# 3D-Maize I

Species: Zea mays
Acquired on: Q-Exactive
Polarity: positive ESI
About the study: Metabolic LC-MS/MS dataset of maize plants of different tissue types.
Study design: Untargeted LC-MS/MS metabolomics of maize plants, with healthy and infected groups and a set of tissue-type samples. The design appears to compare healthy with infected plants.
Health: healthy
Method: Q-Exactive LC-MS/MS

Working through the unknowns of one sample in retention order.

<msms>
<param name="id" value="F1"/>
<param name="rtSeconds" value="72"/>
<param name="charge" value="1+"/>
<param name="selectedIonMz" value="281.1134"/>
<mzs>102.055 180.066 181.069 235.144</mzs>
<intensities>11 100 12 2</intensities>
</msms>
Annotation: By mass alone: 102.055 C4H8NO2+. Ranked ion formulas (unconfirmed): C13H17N2O5+ 0.52. If right, neutral C13H16N2O5, [M+H]+.

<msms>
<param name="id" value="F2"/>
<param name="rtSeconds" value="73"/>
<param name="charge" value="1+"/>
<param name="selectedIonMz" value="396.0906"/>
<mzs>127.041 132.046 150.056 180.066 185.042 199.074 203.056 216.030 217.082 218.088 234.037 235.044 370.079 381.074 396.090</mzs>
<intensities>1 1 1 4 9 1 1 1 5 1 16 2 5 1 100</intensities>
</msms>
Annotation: Neutral losses: C6H10O5 to 234.037. Tentatively DIMBOA + O-Hex, COc1ccc2c(c1)OC(OC1OC(CO)C(O)C(O)C1O)C(=O)N2O or a related isomer (C15H19NO10, [M+Na]+). A better scan would help confirm this.
Chance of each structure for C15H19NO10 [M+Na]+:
  0.63 DIMBOA + O-Hex, COc1ccc2c(c1)OC(OC1OC(CO)C(O)C(O)C1O)C(=O)N2O
  0.03 COc1ccc2c(c1)OC(O)C(=O)N2OC1OC(CO)C(O)C(O)C1O
  0.34 none of these

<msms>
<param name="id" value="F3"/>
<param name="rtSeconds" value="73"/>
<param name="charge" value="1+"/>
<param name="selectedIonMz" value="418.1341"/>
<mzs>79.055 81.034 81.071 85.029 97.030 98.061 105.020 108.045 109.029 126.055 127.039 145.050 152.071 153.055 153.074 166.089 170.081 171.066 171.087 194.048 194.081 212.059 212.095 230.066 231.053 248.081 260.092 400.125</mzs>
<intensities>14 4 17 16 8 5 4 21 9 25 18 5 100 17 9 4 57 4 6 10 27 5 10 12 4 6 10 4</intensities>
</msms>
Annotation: C17H24NO11+; most likely C17H23NO11 as [M+H]+. No structure assigned.

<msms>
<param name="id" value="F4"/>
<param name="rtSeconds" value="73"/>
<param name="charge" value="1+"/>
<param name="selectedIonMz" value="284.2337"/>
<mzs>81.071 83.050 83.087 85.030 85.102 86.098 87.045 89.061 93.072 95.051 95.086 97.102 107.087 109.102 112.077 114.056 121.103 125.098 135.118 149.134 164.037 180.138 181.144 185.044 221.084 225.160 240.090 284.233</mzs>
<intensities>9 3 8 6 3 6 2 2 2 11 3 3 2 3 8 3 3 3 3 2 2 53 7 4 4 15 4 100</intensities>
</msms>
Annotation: Neutral losses: C3H9N to 225.160. By mass alone: 95.086 C7H11+.

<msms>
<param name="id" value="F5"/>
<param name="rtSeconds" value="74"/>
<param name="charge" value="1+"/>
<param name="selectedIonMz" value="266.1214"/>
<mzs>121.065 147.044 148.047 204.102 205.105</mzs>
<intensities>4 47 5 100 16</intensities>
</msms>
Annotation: C14H20NO2S+; most likely C14H20NO2S as [M]+. No structure assigned.
Chance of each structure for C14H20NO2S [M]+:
  0.24 C[S+](C)CCCNC(=O)C=Cc1ccc(O)cc1 (in silico)
  0.76 none of these

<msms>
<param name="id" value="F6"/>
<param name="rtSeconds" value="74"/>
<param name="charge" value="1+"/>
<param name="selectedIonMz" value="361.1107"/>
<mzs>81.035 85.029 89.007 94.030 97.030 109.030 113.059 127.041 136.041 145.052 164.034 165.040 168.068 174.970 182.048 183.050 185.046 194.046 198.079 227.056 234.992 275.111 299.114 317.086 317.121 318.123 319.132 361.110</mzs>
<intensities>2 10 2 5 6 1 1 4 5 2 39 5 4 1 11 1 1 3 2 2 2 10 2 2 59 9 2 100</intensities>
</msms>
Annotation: Neutral losses: CO2 to 317.121, C3H2O3 to 275.111. C13H22NaO10+; most likely C13H22O10 as [M+Na]+. No structure assigned.
Chance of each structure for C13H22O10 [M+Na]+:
  0.14 CC(O)C(C)OC1OC(COC(=O)CC(=O)O)C(O)C(O)C1O (in silico)
  0.86 none of these

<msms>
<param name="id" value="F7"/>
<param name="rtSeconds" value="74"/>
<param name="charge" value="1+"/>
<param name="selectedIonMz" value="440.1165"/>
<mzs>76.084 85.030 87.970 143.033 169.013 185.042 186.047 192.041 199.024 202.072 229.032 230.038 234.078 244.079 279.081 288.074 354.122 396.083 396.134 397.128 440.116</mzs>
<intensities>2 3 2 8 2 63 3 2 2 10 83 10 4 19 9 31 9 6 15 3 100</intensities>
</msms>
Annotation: C17H23NNaO11+; most likely C17H23NO11 as [M+Na]+. No structure assigned. This ion alone may not settle the call.

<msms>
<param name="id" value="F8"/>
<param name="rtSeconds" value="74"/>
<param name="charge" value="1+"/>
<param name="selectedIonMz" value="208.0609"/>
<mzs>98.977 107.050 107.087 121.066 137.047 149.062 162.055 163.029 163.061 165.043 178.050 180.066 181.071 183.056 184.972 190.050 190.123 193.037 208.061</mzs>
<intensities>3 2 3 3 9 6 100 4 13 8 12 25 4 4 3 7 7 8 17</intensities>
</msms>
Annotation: Neutral losses: CO to 180.066, CH2O to 178.050, CH2O2 to 162.055. C10H10NO4+; most likely C10H9NO4 as [M+H]+. No structure assigned.

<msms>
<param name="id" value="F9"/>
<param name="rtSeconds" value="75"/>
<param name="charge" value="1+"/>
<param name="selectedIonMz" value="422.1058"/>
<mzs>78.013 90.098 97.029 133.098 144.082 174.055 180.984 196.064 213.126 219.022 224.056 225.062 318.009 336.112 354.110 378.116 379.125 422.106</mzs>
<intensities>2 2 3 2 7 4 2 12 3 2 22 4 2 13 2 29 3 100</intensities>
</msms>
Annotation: Neutral losses: CO2 to 378.116. C17H21NNaO10+; most likely C17H21NO10 as [M+Na]+. No structure assigned. A better scan would help confirm this.

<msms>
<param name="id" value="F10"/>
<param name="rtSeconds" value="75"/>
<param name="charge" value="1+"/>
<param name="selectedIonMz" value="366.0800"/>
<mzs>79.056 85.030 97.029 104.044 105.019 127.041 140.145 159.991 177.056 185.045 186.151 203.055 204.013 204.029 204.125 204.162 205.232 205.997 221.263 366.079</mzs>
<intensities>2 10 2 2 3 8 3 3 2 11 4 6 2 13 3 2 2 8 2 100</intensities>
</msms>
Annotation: Best ion formula, uncertain: C14H17NNaO9+.

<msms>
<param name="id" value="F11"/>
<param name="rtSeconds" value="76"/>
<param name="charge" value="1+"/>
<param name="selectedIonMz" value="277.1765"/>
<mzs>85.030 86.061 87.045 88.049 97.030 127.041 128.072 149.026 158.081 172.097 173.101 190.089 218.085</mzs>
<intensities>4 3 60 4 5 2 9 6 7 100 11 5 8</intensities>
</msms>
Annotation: Best ion formula, uncertain: C12H25N2O5+.

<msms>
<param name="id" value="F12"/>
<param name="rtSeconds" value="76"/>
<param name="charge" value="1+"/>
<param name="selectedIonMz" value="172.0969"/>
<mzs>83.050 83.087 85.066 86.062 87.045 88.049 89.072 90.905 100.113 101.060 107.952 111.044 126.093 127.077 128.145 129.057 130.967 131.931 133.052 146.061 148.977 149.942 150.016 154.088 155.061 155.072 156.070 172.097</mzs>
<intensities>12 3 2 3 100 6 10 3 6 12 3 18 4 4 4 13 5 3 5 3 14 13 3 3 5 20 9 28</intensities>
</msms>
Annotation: Best ion formula, uncertain: C8H14NO3+. A better scan would help confirm this.

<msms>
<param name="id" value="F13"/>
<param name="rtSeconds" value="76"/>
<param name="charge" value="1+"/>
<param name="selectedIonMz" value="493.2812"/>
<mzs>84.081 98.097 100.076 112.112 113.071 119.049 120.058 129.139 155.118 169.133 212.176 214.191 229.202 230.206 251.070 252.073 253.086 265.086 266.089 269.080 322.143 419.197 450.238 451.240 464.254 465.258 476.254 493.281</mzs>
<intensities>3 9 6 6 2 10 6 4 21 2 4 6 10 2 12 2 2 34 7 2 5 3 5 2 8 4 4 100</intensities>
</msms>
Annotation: Tentatively O=C1C2c3cc(ccc3OC2c2ccc(O)cc2)C2CC(O)=NCCCN1CCCCNCCCN2 or a related isomer (C28H36N4O4, [M+H]+). Class: 2-arylbenzofuran flavonoids.
Chance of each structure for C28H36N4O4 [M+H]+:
  0.35 O=C1C2c3cc(ccc3OC2c2ccc(O)cc2)C2CC(O)=NCCCN1CCCCNCCCN2
  0.12 O=C1CC2NCCCNCCCCN(CCCN1)C(=O)C=Cc1ccc(O)c(c1)Oc1ccc2cc1
  0.11 O=C1CC2NCCCNCCCCN(CCCN1)C(=O)C1c3c(cccc32)OC1c1ccc(O)cc1
  0.06 O=C1CC2NCCCCNCCCN(CCCN1)C(=O)C1c3cc2ccc3OC1c1ccc(O)cc1
  0.36 none of these

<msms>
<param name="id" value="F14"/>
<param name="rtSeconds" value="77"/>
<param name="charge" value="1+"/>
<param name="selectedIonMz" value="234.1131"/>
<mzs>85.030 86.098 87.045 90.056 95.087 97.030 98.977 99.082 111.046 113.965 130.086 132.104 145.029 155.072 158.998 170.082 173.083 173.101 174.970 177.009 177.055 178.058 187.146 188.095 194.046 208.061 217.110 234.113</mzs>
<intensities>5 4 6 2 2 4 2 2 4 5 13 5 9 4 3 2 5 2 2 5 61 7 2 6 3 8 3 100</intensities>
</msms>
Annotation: Best ion formula, uncertain: C13H16NO3+. A better scan would help confirm this.

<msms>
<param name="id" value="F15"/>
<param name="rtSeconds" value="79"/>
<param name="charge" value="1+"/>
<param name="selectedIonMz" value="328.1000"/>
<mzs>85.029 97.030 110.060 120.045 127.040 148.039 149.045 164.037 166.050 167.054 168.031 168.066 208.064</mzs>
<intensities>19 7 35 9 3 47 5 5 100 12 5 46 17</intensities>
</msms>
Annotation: By mass alone: 110.060 C6H8NO+, 85.029 C4H5O2+.

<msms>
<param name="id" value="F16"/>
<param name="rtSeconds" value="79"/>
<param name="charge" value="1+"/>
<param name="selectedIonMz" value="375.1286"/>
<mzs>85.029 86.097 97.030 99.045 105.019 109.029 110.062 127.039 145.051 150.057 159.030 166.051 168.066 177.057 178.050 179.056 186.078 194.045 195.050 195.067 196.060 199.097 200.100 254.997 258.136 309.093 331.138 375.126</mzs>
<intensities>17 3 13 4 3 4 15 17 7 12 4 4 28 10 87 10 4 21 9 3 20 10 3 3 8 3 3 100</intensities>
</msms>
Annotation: Neutral losses: C6H8O6 to 199.097. By mass alone: 127.039 C6H7O3+, 85.029 C4H5O2+.

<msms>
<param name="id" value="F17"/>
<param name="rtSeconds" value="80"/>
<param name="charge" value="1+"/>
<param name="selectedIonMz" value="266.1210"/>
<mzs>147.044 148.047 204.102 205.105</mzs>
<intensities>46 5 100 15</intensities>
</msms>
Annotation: C14H20NO2S+; most likely C14H20NO2S as [M]+. No structure assigned.
Chance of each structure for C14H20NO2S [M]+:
  0.24 C[S+](C)CCCNC(=O)C=Cc1ccc(O)cc1 (in silico)
  0.76 none of these

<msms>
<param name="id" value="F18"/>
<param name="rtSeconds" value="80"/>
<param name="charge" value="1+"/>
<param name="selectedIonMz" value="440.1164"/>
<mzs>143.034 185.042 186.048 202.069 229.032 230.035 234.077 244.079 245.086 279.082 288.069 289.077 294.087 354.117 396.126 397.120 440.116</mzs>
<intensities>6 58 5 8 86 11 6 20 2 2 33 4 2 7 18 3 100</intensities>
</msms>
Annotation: C17H23NNaO11+; most likely C17H23NO11 as [M+Na]+. No structure assigned. This ion alone may not settle the call.

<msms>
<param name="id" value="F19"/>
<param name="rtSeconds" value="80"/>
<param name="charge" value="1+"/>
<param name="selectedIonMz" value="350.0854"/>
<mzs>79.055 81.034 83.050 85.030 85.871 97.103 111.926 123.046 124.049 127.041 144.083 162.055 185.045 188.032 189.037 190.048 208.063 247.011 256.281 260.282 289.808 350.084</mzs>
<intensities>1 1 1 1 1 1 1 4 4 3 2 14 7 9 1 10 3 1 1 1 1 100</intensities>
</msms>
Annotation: Neutral losses: C6H10O5 to 188.032. By mass alone: 81.034 C5H5O+.
